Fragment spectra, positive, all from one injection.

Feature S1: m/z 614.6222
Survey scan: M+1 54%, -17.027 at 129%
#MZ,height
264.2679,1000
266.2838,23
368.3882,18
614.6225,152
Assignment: Likely the lipid Cer 42:1;O2 (C42H83NO3, [M+H-2H2O]+). It comes off at 811 s. CE 25.

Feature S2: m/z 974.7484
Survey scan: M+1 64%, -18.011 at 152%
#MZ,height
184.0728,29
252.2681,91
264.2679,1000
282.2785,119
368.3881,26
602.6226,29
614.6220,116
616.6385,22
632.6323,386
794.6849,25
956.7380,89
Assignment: A weak lead: Hex2Cer 42:1;O2, C54H103NO13, [M+H]+. It comes off at 807 s. CE 25.

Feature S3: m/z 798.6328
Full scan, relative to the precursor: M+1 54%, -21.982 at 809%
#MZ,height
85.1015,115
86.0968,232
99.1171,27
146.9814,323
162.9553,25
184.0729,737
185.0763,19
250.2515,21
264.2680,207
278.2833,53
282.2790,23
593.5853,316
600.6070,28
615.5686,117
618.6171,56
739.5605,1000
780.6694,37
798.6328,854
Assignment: Likely formula C44H90NO7P ([M+Na]+, ion C44H90NNaO7P+). It comes off at 810 s. CE 25.

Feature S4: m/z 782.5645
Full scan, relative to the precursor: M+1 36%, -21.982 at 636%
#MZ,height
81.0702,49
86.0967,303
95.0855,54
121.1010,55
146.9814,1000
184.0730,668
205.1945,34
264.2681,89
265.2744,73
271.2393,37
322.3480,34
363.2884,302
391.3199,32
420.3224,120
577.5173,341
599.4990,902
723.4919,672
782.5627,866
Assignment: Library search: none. No confident formula. Mass differences fit C3H9N to 723.4919. Low-mass fragments fit 121.1010 C9H13+, 95.0855 C7H11+, 86.0967 C5H12N+. It comes off at 809 s. CE 25.

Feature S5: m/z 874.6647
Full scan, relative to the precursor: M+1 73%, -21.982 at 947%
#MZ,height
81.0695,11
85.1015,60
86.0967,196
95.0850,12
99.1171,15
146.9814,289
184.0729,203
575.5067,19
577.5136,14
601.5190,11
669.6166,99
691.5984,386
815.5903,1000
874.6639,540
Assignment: Tentative composition C50H94NNaO7P+. This ion alone may not settle the call. It comes off at 808 s. CE 25.

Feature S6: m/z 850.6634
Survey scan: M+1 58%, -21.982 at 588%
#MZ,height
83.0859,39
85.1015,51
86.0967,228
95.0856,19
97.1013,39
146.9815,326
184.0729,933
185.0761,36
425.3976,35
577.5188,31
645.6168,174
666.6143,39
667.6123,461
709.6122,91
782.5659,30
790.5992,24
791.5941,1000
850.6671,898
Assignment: Tentative composition C48H94NNaO7P+. This ion alone may not settle the call. It comes off at 812 s. CE 25.

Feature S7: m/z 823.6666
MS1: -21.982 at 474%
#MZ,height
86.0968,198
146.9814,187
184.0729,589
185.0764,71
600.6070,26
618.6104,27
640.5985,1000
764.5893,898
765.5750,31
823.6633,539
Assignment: Composition C46H93N2NaO6P+; not identified further. It comes off at 810 s. CE 25.

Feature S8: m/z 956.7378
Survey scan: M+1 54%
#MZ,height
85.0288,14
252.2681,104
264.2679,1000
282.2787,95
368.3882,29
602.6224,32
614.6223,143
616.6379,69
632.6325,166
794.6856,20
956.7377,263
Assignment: A weak lead: Hex2Cer 42:1;O2, C54H103NO13, [M+H-H2O]+. It comes off at 807 s. CE 25.

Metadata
Organism: Homo sapiens
Mass spectrometer: ABI Sciex 6600 TripleTOF
This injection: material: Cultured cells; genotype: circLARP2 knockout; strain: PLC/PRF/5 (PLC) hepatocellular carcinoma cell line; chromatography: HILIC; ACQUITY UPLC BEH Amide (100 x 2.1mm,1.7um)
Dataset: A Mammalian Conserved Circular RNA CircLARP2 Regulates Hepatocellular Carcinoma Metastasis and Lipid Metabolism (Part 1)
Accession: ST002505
